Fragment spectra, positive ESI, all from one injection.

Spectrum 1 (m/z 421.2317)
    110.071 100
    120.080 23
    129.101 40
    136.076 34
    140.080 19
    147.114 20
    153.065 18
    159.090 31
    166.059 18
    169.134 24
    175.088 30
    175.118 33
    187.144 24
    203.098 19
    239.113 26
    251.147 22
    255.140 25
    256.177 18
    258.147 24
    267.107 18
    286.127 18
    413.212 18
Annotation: By mass alone: 169.134 C9H17N2O+. Retention time: 171 s.

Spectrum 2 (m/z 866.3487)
    199.106 11
    207.112 17 C11H15N2O2+
    227.100 30
    245.186 15 C12H25N2O3+
    284.123 16
    355.157 24
    356.162 17
    361.150 11
    407.155 19
    442.194 16
    443.194 11
    456.173 11
    460.201 100
    461.206 27
    632.246 16
    633.257 14
    690.267 9
    743.300 10
    761.308 37 C33H45N8O13+ (loss of C3H7NO3)
    762.303 9 C32H44N9O13+ (loss of C4H8O3)
    864.342 10
    866.345 69
Annotation: Ion formula probably C36H52N9O16+. Estimated probability 0.68. Retention time: 171 s.
Candidates for C36H51N9O16 [M+H]+, with the chance of each: CC(NC(=O)CNC(=O)C(CCC(=O)O)NC(=O)C1CCCN1C(=O)C(CC(=O)O)NC(=O)CNC(=O)C(C)NC(=O)C(N)Cc1ccc(O)cc1)C(=O)NC(CO)C(=O)O (in silico), p=0.12; none of these, p=0.88

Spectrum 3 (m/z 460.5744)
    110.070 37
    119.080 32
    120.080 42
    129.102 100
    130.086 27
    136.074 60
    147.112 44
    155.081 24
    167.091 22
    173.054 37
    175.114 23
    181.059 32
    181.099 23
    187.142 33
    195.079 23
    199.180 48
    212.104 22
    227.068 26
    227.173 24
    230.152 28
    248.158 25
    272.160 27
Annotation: By mass alone: 119.080 C4H11N2O2+. Retention time: 171 s.

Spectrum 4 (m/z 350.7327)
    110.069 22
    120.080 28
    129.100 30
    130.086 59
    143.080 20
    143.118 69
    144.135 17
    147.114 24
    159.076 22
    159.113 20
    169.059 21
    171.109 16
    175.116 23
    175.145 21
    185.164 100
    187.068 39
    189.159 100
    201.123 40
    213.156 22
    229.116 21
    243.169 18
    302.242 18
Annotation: By mass alone: 143.118 C7H15N2O+. Retention time: 174 s.

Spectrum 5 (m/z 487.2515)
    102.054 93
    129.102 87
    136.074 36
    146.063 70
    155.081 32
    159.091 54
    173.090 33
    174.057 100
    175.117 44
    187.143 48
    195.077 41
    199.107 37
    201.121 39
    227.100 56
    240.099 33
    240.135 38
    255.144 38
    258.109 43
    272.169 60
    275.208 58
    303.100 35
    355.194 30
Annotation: By mass alone: 102.054 C4H8NO2+. Retention time: 174 s.

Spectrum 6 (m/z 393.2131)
    101.069 12 C4H9N2O+
    110.070 24 C5H8N3+
    120.080 54
    129.102 18
    136.074 11 C8H10NO+
    138.090 34 C8H12NO+
    155.118 23 C8H15N2O+
    159.114 10
    166.086 39 C9H12NO2+
    175.119 12
    177.103 10 C10H13N2O+
    181.100 12 C14H13+
    182.128 80 C9H16N3O+
    183.112 100 C9H15N2O2+
    184.112 26
    185.166 14
    200.139 25 C9H18N3O2+ (loss of C10H11NO3)
    201.142 11
    210.120 12
    251.106 14 C17H15O2+ (loss of C2H14N4O3)
    279.135 10 C14H19N2O4+ (loss of C5H10N2O)
    375.200 10 C19H27N4O4+ (loss of H2O)
Annotation: C19H29N4O5+; most likely C19H28N4O5 as [M+H]+. No structure assigned. Estimated probability 0.85. Retention time: 174 s.
Candidates for C19H28N4O5 [M+H]+, with the chance of each: Gln-Val-Phe, CC(C)C(NC(=O)C(N)CCC(N)=O)C(=O)NC(Cc1ccccc1)C(=O)O, p=0.23; none of these, p=0.77

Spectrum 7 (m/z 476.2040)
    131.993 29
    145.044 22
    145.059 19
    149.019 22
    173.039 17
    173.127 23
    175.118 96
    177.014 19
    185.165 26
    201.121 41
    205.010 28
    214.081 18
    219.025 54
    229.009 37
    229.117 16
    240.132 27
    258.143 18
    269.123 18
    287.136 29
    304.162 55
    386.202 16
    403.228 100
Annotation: By mass alone: 145.059 C5H9N2O3+. Retention time: 175 s.

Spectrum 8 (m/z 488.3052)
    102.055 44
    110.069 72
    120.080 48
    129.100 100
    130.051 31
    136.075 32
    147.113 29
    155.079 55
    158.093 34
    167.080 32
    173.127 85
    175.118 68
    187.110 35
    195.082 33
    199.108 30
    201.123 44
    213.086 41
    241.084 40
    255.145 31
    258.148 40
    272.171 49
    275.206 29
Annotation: By mass alone: 102.055 C4H8NO2+. Retention time: 176 s.

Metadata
Sample origin: Mus musculus
Mass spectrometer: maXis
Preparation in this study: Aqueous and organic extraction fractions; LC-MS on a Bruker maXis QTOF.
Extract: aqueous
Project: Mouse dataset
